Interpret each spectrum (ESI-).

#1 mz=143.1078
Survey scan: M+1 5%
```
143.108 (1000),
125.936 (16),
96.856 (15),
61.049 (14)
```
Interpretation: Ion formula C8H15O2-; adduct and structure open. Eluted at 303 s.

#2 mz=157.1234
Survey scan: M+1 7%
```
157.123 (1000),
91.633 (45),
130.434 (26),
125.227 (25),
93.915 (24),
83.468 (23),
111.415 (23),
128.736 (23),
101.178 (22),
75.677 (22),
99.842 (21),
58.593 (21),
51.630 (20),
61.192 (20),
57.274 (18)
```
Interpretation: Ion formula C9H17O2-; adduct and structure open. This scan alone may not settle the call. Eluted at 303 s.

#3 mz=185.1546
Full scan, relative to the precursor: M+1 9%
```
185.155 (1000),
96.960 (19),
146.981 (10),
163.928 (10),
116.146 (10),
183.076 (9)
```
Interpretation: C11H21O2-; most likely C11H22O2 as [M-H]-. No structure assigned. Eluted at 306 s.

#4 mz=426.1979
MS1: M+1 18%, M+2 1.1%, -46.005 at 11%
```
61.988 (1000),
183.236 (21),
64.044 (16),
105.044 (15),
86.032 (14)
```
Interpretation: Candidate ion formulas, none certain: C17H32NO11-, score 0.83. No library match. Eluted at 307 s.

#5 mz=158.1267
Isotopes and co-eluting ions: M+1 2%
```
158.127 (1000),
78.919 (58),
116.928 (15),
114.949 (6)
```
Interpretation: Best ion formula, uncertain: C9H17O2-. The selected precursor is its M+1 isotope peak. Eluted at 310 s.

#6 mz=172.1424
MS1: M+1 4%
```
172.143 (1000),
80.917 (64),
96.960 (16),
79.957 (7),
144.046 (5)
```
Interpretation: Ion formula C10H19O2-; adduct and structure open. The selected precursor is its M+1 isotope peak. Eluted at 311 s.

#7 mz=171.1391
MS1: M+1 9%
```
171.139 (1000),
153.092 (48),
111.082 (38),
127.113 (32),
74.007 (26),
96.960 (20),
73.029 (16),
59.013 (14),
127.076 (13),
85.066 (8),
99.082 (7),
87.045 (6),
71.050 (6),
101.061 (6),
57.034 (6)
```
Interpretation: C10H19O2-; most likely C10H20O2 as [M-H]-. No structure assigned. (p = 0.99). Eluted at 312 s.
Peak formulas, by exact mass: 171.139 = C10H19O2- (precursor); 127.113 = C8H15O- loss of C2H4O; 127.076 = C7H11O2- loss of C3H8; 111.082 = C7H11O- loss of C3H8O; 101.061 = C5H9O2- loss of C5H10; 99.082 = C6H11O- loss of C4H8O; 87.045 = C4H7O2- loss of C6H12; 85.066 = C5H9O- loss of C5H10O; 73.029 = C3H5O2- loss of C7H14; 71.050 = C4H7O-; 59.013 = C2H3O2-; 57.034 = C3H5O-

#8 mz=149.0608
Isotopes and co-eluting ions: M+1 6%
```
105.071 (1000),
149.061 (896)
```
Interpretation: C9H9O2-; most likely C9H10O2 as [M-H]-. No structure assigned. This scan alone may not settle the call. (p = 0.87). Eluted at 313 s.
Peak formulas, by exact mass: 149.061 = C9H9O2- (precursor); 105.071 = C8H9- loss of CO2

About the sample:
Source: Mus musculus
Mass spectrometer: Thermo Exactive Plus Orbitrap
Sample: genotype: wild type; material: bone marrow-derived macrophages; method: HILIC, negative mode; time: 9 h; treatment: cystine starvation; chromatography: HILIC; XBridge BEH Amide (150 x 2.1mm, 2.5um)
Title: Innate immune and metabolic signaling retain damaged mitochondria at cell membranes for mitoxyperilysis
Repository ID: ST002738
